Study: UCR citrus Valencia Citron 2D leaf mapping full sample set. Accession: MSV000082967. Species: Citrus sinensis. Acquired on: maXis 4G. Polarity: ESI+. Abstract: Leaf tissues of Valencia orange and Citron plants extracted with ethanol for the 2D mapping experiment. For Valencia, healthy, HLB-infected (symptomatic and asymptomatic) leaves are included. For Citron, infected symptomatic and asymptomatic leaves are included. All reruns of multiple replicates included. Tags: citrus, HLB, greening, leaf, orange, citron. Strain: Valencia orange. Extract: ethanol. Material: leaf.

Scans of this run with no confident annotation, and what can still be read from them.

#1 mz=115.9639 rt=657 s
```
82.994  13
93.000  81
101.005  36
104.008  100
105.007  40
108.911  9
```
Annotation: Reads as inorganic or metal-containing ion. A better scan would help confirm this. Estimated probability 0.66.

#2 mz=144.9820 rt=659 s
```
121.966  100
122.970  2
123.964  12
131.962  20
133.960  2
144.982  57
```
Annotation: Reads as inorganic or metal-containing ion. Estimated probability 0.80.

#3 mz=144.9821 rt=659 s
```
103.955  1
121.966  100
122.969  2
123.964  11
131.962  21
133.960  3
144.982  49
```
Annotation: Reads as inorganic or metal-containing ion. Estimated probability 0.80.
